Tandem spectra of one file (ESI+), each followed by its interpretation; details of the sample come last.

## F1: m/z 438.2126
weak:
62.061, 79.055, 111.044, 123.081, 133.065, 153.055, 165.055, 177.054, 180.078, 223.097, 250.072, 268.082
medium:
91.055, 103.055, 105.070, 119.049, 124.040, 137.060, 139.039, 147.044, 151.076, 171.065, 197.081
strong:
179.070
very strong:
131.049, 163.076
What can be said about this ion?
Tentative composition C22H32NO8+. Estimated probability 0.84. Energy setting: 27.5.
Peak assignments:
  62.061 C2H8NO+
  91.055 C7H7+
  103.055 C8H7+
  105.070 C8H9+
  119.049 C8H7O+
  124.040 C6H6NO2+
  131.049 C9H7O+
  137.060 C8H9O2+
  139.039 C7H7O3+
  147.044 C9H7O2+
  151.076 C9H11O2+
  163.076 C10H11O2+
  171.065 C8H11O4+
  179.070 C10H11O3+
  197.081 C10H13O4+

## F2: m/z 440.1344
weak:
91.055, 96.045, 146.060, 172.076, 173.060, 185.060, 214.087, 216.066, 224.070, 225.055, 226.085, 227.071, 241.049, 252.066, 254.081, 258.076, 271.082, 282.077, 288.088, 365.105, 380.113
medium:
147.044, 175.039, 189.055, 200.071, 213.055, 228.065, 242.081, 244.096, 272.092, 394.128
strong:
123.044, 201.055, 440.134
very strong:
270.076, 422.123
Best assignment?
Likely formula C23H21NO8 ([M+H]+, ion C23H22NO8+). Estimated probability 0.85. Energy setting: 27.5.
Peak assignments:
  123.044 C7H7O2+
  147.044 C9H7O2+
  172.076 C11H10NO+
  173.060 C11H9O2+
  175.039 C10H7O3+
  189.055 C11H9O3+
  200.071 C12H10NO2+
  201.055 C12H9O3+
  213.055 C13H9O3+
  228.065 C13H10NO3+
  241.049 C14H9O4+
  242.081 C14H12NO3+
  244.096 C14H14NO3+
  270.076 C15H12NO4+
  272.092 C15H14NO4+
  422.123 C23H20NO7+
  440.134 precursor

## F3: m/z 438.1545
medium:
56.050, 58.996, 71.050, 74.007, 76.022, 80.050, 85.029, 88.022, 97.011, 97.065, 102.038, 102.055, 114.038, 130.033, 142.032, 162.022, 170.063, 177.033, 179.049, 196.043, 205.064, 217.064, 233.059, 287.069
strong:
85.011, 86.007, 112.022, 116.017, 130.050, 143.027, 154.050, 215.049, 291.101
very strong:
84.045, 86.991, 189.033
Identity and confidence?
Likely formula C16H27N3O9S ([M+H]+, ion C16H28N3O9S+). Estimated probability 0.77. Energy setting: 27.5.
Peak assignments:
  56.050 C3H6N+
  58.996 C2H3S+
  71.050 C4H7O+
  74.007 C2H4NS+
  76.022 C2H6NS+
  80.050 C5H6N+
  84.045 C4H6NO+
  85.011 C4H5S+
  85.029 C4H5O2+
  86.007 C3H4NS+
  86.991 C3H3OS+
  88.022 C3H6NS+
  97.011 C5H5S+
  97.065 C6H9O+
  102.038 C4H8NS+
  102.055 C4H8NO2+
  112.022 C5H6NS+
  114.038 C5H8NS+
  116.017 C4H6NOS+
  130.033 C5H8NOS+
  130.050 C5H8NO3+
  142.032 C6H8NOS+
  143.027 C5H7N2OS+
  154.050 C7H8NO3+
  162.022 C5H8NO3S+
  170.063 C8H12NOS+
  177.033 C5H9N2O3S+
  196.043 C9H10NO2S+
  287.069 C11H15N2O5S+
  291.101 C11H19N2O5S+

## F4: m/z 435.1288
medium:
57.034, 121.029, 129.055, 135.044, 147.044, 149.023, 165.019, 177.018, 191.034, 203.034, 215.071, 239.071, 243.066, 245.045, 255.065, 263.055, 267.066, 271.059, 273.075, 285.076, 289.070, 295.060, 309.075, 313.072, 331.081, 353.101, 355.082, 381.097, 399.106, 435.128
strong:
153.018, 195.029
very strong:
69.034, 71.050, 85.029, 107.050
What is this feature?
Tentatively Engeletin, CC1OC(OC2C(=O)c3c(O)cc(O)cc3OC2c2ccc(O)cc2)C(O)C(O)C1O or a related isomer (C21H22O10, [M+H]+). Likely class: Flavonoids. Estimated probability 0.51. Energy setting: 27.5.
Ranked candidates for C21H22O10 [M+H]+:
  Engeletin, CC1OC(OC2C(=O)c3c(O)cc(O)cc3OC2c2ccc(O)cc2)C(O)C(O)C1O: 0.13
  none of these: 0.87
Peak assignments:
  57.034 C3H5O+
  69.034 C4H5O+
  71.050 C4H7O+
  85.029 C4H5O2+
  107.050 C7H7O+
  121.029 C7H5O2+
  129.055 C6H9O3+
  135.044 C8H7O2+
  147.044 C9H7O2+
  149.023 C8H5O3+
  153.018 C7H5O4+
  165.019 C8H5O4+
  177.018 C9H5O4+
  191.034 C10H7O4+
  195.029 C9H7O5+
  203.034 C11H7O4+
  215.071 C13H11O3+
  239.071 C15H11O3+
  243.066 C14H11O4+
  245.045 C13H9O5+
  255.065 C15H11O4+
  263.055 C13H11O6+
  267.066 C16H11O4+
  273.075 C15H13O5+
  285.076 C16H13O5+
  309.075 C18H13O5+
  313.072 C17H13O6+
  331.081 C17H15O7+
  355.082 C19H15O7+
  381.097 C21H17O7+
  435.128 precursor

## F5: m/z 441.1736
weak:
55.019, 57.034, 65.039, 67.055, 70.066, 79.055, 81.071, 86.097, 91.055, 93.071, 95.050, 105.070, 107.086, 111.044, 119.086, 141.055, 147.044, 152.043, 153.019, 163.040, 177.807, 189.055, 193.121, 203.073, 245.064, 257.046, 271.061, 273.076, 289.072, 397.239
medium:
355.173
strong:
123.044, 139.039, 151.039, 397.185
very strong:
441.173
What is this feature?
Formula candidates: C25H29O5S+ 0.23. Losses from the precursor: CO2 to 397.185, C3H2O3 to 355.173. By mass alone: 139.039 C7H7O3+, 123.044 C7H7O2+, 111.044 C6H7O2+, 81.071 C6H9+. Energy setting: 27.5.

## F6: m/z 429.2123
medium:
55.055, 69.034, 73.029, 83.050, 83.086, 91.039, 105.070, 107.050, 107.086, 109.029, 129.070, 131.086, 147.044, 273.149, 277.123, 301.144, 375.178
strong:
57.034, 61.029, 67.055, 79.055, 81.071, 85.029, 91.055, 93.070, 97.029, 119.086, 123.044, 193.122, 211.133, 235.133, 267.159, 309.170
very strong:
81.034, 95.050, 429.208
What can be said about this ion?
Losses from the precursor: C6H10O5 to 267.159. By mass alone: 131.086 C10H11+, 129.070 C10H9+, 123.044 C7H7O2+, 119.086 C9H11+, 109.029 C6H5O2+, 107.086 C8H11+, 107.050 C7H7O+, 105.070 C8H9+, 97.029 C5H5O2+, 95.050 C6H7O+, 93.070 C7H9+, 91.055 C7H7+, 91.039 C3H7O3+, 85.029 C4H5O2+, 83.086 C6H11+, 81.071 C6H9+. Commonly read as 91.055 (benzyl or tropylium), though other structures fit. Energy setting: 27.5.

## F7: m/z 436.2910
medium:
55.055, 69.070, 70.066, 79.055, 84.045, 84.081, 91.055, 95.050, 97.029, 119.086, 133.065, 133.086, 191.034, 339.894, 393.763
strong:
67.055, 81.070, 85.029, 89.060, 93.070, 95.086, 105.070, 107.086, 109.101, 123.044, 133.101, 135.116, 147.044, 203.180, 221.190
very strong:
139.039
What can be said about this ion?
Tentative composition C21H42NO8+. Estimated probability 0.54. Energy setting: 27.5.
Peak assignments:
  55.055 C4H7+
  67.055 C5H7+
  69.070 C5H9+
  79.055 C6H7+
  81.070 C6H9+
  85.029 C4H5O2+
  89.060 C4H9O2+
  91.055 C7H7+
  93.070 C7H9+
  95.050 C6H7O+
  95.086 C7H11+
  97.029 C5H5O2+
  105.070 C8H9+
  107.086 C8H11+
  109.101 C8H13+
  119.086 C9H11+
  123.044 C7H7O2+
  133.065 C9H9O+
  133.086 C6H13O3+
  133.101 C10H13+
  135.116 C10H15+
  139.039 C7H7O3+
  147.044 C9H7O2+
  191.034 C10H7O4+
  203.180 C15H23+
  221.190 C15H25O+

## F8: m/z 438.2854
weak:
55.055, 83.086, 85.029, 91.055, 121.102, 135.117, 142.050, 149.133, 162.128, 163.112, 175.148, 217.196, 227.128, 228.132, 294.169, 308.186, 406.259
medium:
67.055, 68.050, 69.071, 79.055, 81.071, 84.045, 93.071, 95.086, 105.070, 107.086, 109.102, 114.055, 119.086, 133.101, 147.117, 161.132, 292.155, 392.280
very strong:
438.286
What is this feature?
Likely formula C24H39NO6 ([M+H]+, ion C24H40NO6+). Estimated probability 0.84. Energy setting: 27.5.
Peak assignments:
  55.055 C4H7+
  67.055 C5H7+
  68.050 C4H6N+
  69.071 C5H9+
  79.055 C6H7+
  81.071 C6H9+
  83.086 C6H11+
  84.045 C4H6NO+
  85.029 C4H5O2+
  91.055 C7H7+
  93.071 C7H9+
  95.086 C7H11+
  105.070 C8H9+
  107.086 C8H11+
  109.102 C8H13+
  114.055 C5H8NO2+
  119.086 C9H11+
  121.102 C9H13+
  133.101 C10H13+
  135.117 C10H15+
  142.050 C6H8NO3+
  147.117 C11H15+
  149.133 C11H17+
  161.132 C12H17+
  162.128 C11H16N+
  163.112 C11H15O+
  175.148 C13H19+
  217.196 C16H25+
  227.128 C12H19O4+
  292.155 C16H22NO4+
  308.186 C17H26NO4+
  392.280 C23H38NO4+
  406.259 C23H36NO5+
  438.286 precursor

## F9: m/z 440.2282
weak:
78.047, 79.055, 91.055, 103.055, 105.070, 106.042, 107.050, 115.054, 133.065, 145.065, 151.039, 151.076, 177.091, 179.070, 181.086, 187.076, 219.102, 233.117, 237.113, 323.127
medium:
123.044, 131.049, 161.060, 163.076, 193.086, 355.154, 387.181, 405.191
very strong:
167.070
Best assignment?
[M+NH4]+ of C22H30O8; best candidate, uncertain: 5,5'-Dimethoxysecoisolariciresinol, COc1cc(CC(CO)C(CO)Cc2cc(OC)c(O)c(OC)c2)cc(OC)c1O. Likely class: Dibenzylbutane lignans. Estimated probability 0.53. Energy setting: 27.5.
Ranked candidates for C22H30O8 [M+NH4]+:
  5,5'-Dimethoxysecoisolariciresinol, COc1cc(CC(CO)C(CO)Cc2cc(OC)c(O)c(OC)c2)cc(OC)c1O: 0.53
  none of these: 0.47
Peak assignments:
  103.055 C8H7+
  105.070 C8H9+
  107.050 C7H7O+
  123.044 C7H7O2+
  131.049 C9H7O+
  133.065 C9H9O+
  161.060 C10H9O2+
  163.076 C10H11O2+
  167.070 C9H11O3+
  181.086 C10H13O3+
  193.086 C11H13O3+
  355.154 C21H23O5+
  387.181 C22H27O6+
  405.191 C22H29O7+

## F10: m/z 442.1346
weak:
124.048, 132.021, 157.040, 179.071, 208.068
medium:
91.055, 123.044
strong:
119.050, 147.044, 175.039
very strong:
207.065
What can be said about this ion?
By mass alone: 123.044 C7H7O2+, 91.055 C7H7+. Commonly read as 91.055 (benzyl or tropylium), though other structures fit. Energy setting: 27.5.

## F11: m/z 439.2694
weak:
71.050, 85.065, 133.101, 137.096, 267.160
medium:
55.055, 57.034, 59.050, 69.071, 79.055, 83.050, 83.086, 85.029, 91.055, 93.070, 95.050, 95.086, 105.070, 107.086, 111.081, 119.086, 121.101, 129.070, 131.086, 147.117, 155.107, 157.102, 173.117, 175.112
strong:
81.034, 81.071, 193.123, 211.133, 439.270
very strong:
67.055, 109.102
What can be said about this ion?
Likely formula C24H38O7 ([M+H]+, ion C24H39O7+). Estimated probability 0.75. Energy setting: 27.5.
Peak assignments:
  55.055 C4H7+
  57.034 C3H5O+
  59.050 C3H7O+
  67.055 C5H7+
  69.071 C5H9+
  71.050 C4H7O+
  79.055 C6H7+
  81.034 C5H5O+
  81.071 C6H9+
  83.050 C5H7O+
  83.086 C6H11+
  85.029 C4H5O2+
  91.055 C7H7+
  93.070 C7H9+
  95.050 C6H7O+
  95.086 C7H11+
  105.070 C8H9+
  107.086 C8H11+
  109.102 C8H13+
  111.081 C7H11O+
  119.086 C9H11+
  121.101 C9H13+
  129.070 C10H9+
  131.086 C10H11+
  133.101 C10H13+
  137.096 C9H13O+
  147.117 C11H15+
  155.107 C9H15O2+
  157.102 C12H13+
  173.117 C9H17O3+
  175.112 C12H15O+
  193.123 C12H17O2+
  211.133 C12H19O3+
  439.270 precursor

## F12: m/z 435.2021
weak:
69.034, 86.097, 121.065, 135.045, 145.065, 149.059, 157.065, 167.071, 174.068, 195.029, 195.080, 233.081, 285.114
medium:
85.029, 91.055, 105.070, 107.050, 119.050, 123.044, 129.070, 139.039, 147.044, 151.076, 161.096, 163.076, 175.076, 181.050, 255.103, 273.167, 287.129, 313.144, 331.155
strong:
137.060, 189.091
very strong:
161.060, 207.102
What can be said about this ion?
Likely formula C23H30O8 ([M+H]+, ion C23H31O8+). Estimated probability 0.79. Energy setting: 27.5.
Peak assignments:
  85.029 C4H5O2+
  91.055 C7H7+
  105.070 C8H9+
  107.050 C7H7O+
  119.050 C8H7O+
  121.065 C8H9O+
  123.044 C7H7O2+
  129.070 C10H9+
  137.060 C8H9O2+
  139.039 C7H7O3+
  145.065 C10H9O+
  147.044 C9H7O2+
  151.076 C9H11O2+
  157.065 C11H9O+
  161.060 C10H9O2+
  161.096 C11H13O+
  163.076 C10H11O2+
  175.076 C11H11O2+
  181.050 C9H9O4+
  189.091 C12H13O2+
  195.029 C9H7O5+
  195.080 C14H11O+
  207.102 C12H15O3+
  233.081 C13H13O4+
  287.129 C17H19O4+
  313.144 C19H21O4+
  331.155 C19H23O5+

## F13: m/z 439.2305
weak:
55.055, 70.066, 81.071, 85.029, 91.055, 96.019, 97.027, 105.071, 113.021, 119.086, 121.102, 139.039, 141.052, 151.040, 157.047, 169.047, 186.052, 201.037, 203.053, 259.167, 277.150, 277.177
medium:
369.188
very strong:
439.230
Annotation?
Tentative composition C21H36NaO8+. Estimated probability 0.79. Energy setting: 27.5.
Ranked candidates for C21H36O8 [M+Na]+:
  C=CC(C)(O)CC=CC1(C)CCC(C(C)(C)OC2OC(CO)C(O)C(O)C2O)O1: 0.10
  CC1C(=O)CC(O)C2(C)CCC(C(C)(C)OC3OC(CO)C(O)C(O)C3O)CC12: 0.06
  CC1C(=O)CCC2(O)CCC(C(C)(C)OC3OC(CO)C(O)C(O)C3O)CC12C: 0.04
  none of these: 0.80
Peak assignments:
  55.055 C4H7+
  81.071 C6H9+
  85.029 C4H5O2+
  91.055 C7H7+
  97.027 C3H6NaO2+
  105.071 C8H9+
  113.021 C3H6NaO3+
  119.086 C9H11+
  121.102 C9H13+
  139.039 C7H7O3+
  141.052 C5H10NaO3+
  151.040 C8H7O3+
  157.047 C5H10NaO4+
  169.047 C6H10NaO4+
  201.037 C6H10NaO6+
  203.053 C6H12NaO6+
  259.167 C15H24NaO2+
  277.177 C15H26NaO3+
  369.188 C17H30NaO7+
  439.230 precursor

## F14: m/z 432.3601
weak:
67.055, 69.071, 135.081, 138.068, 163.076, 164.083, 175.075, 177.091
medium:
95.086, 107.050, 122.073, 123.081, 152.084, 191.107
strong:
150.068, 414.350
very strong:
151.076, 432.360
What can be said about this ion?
Formula candidates: C26H46N3O2+ 0.49. Losses from the precursor: H2O to 414.350. By mass alone: 151.076 C9H11O2+, 123.081 C8H11O+, 107.050 C7H7O+, 95.086 C7H11+. Energy setting: 27.5.

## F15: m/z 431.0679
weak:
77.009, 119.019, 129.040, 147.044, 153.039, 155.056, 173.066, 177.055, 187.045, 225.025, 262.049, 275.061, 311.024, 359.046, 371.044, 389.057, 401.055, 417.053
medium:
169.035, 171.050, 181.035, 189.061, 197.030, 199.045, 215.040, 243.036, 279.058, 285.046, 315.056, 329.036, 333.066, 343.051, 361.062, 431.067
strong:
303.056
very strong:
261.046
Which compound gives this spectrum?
Formula candidates: C21H14F3N2O3S+ 0.55. Top candidate: [M+H]+ of C21H13F3N2O3S. Assuming C21H14F3N2O3S+: peaks explained: 417.053 C20H12F3N2O3S+, 343.051 C18H10F3N2S+, 333.066 C17H12F3N2S+, 329.036 C17H8F3N2S+. Energy setting: 27.5.

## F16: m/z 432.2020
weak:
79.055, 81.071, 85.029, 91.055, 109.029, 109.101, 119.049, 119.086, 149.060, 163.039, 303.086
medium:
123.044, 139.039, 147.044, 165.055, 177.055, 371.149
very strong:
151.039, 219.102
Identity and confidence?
Tentative composition C23H30NO7+. Estimated probability 0.76. Energy setting: 27.5.
Peak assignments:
  81.071 C6H9+
  123.044 C7H7O2+
  139.039 C7H7O3+
  147.044 C9H7O2+
  151.039 C8H7O3+
  165.055 C9H9O3+
  177.055 C10H9O3+
  219.102 C13H15O3+
  371.149 C21H23O6+

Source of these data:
Study organism: Saraca dives
Instrument: Q Exactive
Title: Reference metabolome of Saraca dives, several tissues, redundant spectra removed
